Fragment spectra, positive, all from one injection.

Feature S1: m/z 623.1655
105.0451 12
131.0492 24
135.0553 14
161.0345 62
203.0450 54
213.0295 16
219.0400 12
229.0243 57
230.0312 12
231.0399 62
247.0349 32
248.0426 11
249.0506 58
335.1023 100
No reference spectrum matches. Formula: undetermined. Low-mass fragments fit 105.0451 C6H5N2+. Collision energy 27.5.

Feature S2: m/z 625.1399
153.0182 16 C7H5O4+
287.0549 100 C15H11O6+
449.1091 4 C21H21O11+
463.0872 10 C21H19O12+
Tentatively Luteolin 7-glucuronide-3'-glucoside, O=C(O)C1OC(Oc2cc(O)c3c(=O)cc(-c4ccc(O)c(OC5OC(CO)C(O)C(O)C5O)c4)oc3c2)C(O)C(O)C1O or a related isomer (C27H28O17, [M+H]+). Likely class: Flavonoids. Estimated probability 0.53. Collision energy 27.5.
Structure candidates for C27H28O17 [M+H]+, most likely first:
0.09 Luteolin 7-glucuronide-3'-glucoside, O=C(O)C1OC(Oc2cc(O)c3c(=O)cc(-c4ccc(O)c(OC5OC(CO)C(O)C(O)C5O)c4)oc3c2)C(O)C(O)C1O
0.07 Luteolin 4'-glucoside 7-galacturonide, O=C(O)C1OC(Oc2cc(O)c3c(=O)cc(-c4ccc(OC5OC(CO)C(O)C(O)C5O)c(O)c4)oc3c2)C(O)C(O)C1O
0.84 not listed

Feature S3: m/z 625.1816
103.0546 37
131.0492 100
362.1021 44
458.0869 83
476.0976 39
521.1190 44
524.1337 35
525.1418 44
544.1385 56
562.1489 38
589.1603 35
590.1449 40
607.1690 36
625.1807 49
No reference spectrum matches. Formula candidates: C34H29N2O10+, score 0.74. Top candidate: [M+H]+ of C34H28N2O10. Assuming C34H29N2O10+: main product ions: 590.1449 C34H24NO9+, 589.1603 C34H25N2O8+, 562.1489 C33H24NO8+, 544.1385 C33H22NO7+, 524.1337 C30H22NO8+, 521.1190 C26H21N2O10+, 476.0976 C25H18NO9+, 458.0869 C25H16NO8+, 362.1021 C21H16NO5+, 131.0492 C9H7O+, 103.0546 C8H7+. Losses from the precursor: H2O + NH3 to 590.1449, 2 H2O to 589.1603. Collision energy 27.5.

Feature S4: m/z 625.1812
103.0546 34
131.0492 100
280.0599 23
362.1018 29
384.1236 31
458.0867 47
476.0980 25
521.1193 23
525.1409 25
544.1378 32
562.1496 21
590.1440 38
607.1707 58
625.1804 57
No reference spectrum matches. Formula candidates: C34H29N2O10+, score 0.54. Top candidate: [M+H]+ of C34H28N2O10. Assuming C34H29N2O10+: fragments: 607.1707 C34H27N2O9+, 590.1440 C34H24NO9+, 562.1496 C33H24NO8+, 521.1193 C26H21N2O10+, 476.0980 C25H18NO9+, 458.0867 C25H16NO8+, 384.1236 C24H18NO4+, 362.1018 C21H16NO5+, 280.0599 C16H10NO4+, 131.0492 C9H7O+, 103.0546 C8H7+. Losses from the precursor: H2O to 607.1707, H2O + NH3 to 590.1440. Collision energy 27.5.

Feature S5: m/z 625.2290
103.0547 13 C8H7+
131.0492 34 C9H7O+
138.0185 16 C6H4NO3+
163.0389 25 C9H7O3+
166.0134 27 C7H4NO4+
190.0497 100 C10H8NO3+
191.0338 25 C10H7O4+
215.0450 22 C11H7N2O3+
231.0804 11 C17H11O+
270.0758 52 C15H12NO4+
277.0857 26 C18H13O3+
294.1121 37 C18H16NO3+
607.2183 28 C34H31N4O7+
625.2286 70 C34H33N4O8+ precursor
Tentative composition C34H33N4O8+. Estimated probability 0.58. Collision energy 27.5.

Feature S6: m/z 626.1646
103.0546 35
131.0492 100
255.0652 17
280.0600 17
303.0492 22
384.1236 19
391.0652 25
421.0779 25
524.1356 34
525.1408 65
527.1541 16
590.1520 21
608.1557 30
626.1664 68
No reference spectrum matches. Formula candidates: C22H38NNaO14PS+, score 0.22. Losses from the precursor: H2O to 608.1557. Low-mass fragments fit 103.0546 C8H7+. Collision energy 27.5.

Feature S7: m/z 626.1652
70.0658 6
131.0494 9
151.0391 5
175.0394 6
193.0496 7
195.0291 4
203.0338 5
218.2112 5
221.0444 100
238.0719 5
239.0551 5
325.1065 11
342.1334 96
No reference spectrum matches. Formula candidates: C34H28NO11+, score 0.44. Collision energy 27.5.

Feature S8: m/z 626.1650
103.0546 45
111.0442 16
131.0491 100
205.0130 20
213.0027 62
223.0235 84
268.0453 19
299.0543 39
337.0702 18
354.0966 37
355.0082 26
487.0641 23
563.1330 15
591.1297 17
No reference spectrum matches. Formula: undetermined. Losses from the precursor: H2O + NH3 to 591.1297. Low-mass fragments fit 111.0442 C6H7O2+, 103.0546 C8H7+. Collision energy 27.5.

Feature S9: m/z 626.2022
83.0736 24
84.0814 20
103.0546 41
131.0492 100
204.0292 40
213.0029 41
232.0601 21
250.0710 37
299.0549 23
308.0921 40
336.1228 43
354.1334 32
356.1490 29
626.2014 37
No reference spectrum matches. Formula candidates: C35H32NO10+, score 0.82. Assuming C35H32NO10+: assigned ions: 356.1490 C20H22NO5+, 354.1334 C20H20NO5+, 336.1228 C20H18NO4+, 308.0921 C18H14NO4+, 299.0549 C16H11O6+, 250.0710 C12H12NO5+, 232.0601 C12H10NO4+, 213.0029 C8H5O7+, 204.0292 C10H6NO4+, 131.0492 C9H7O+, 103.0546 C8H7+, 84.0814 C5H10N+. Collision energy 27.5.

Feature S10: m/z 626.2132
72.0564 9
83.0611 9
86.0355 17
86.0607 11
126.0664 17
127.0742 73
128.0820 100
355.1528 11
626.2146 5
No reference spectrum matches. Formula candidates: C34H32N3O9+, score 0.43. Low-mass fragments fit 128.0820 C5H10N3O+, 126.0664 C5H8N3O+, 86.0607 C4H8NO+, 83.0611 C4H7N2+. Collision energy 27.5.

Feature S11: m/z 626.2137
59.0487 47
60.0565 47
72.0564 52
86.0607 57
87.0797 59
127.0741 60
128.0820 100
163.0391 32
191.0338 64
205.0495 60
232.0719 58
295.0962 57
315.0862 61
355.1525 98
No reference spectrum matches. Formula candidates: C34H32N3O9+, score 0.14. Low-mass fragments fit 128.0820 C5H10N3O+, 86.0607 C4H8NO+, 59.0487 C3H7O+. Collision energy 27.5.

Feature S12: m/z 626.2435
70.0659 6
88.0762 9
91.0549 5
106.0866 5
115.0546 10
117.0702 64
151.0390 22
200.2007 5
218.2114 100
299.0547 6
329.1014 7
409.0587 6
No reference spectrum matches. Formula candidates: C29H40NO14+, score 0.47. Low-mass fragments fit 117.0702 C9H9+, 115.0546 C9H7+, 88.0762 C4H10NO+. Collision energy 27.5.

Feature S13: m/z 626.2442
91.0548 16 C7H7+
97.0289 100 C5H5O2+
119.0495 21 C8H7O+
124.0393 17
138.0550 14
147.0442 22 C9H7O2+
151.0392 10 C8H7O3+
167.0338 43 C8H7O4+
175.0394 30 C10H7O3+
207.0655 69 C11H11O4+
275.0917 15 C15H15O5+
321.0968 24 C16H17O7+
358.9856 32
376.9950 12
Likely formula C29H36O14 ([M+NH4]+, ion C29H40NO14+). Estimated probability 0.80. Collision energy 27.5.
Structure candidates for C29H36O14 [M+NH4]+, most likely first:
0.13 COc1cc(C=CC(=O)OCC2(O)COC(OCC3OC(OCc4ccccc4)C(O)C(O)C3O)C2O)cc(OC)c1O (in silico)
0.87 not listed

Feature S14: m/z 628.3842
79.0549 6 C6H7+
87.0446 6 C4H7O2+
89.0602 41
91.0548 6 C7H7+
103.0547 5 C8H7+
105.0702 100 C8H9+
121.0650 23 C8H9O+
131.0856 6 C10H11+
133.0860 29
147.0804 20 C10H11O+
177.1120 10
225.1273 12 C16H17O+
403.2322 9 C20H35O8+
507.2943 7 C28H43O8+
Tentative composition C36H54NO8+. Estimated probability 0.78. Collision energy 27.5.

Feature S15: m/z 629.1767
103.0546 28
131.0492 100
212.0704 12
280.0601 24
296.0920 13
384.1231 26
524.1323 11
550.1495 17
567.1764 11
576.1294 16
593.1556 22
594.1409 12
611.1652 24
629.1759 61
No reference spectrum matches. Formula candidates: C33H29N2O11+, score 0.68. Top candidate: [M+H]+ of C33H28N2O11. Assuming C33H29N2O11+: main product ions: 611.1652 C33H27N2O10+, 594.1409 C33H24NO10+, 593.1556 C33H25N2O9+, 576.1294 C33H22NO9+, 567.1764 C32H27N2O8+, 550.1495 C32H24NO8+, 384.1231 C24H18NO4+, 296.0920 C17H14NO4+, 280.0601 C16H10NO4+, 212.0704 C13H10NO2+, 131.0492 C9H7O+, 103.0546 C8H7+. Losses from the precursor: H2O + NH3 to 594.1409, 2 H2O to 593.1556. Collision energy 27.5.

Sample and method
Species named by the depositors: Scutellaria barbata
Mass spectrometer: Q Exactive
Project: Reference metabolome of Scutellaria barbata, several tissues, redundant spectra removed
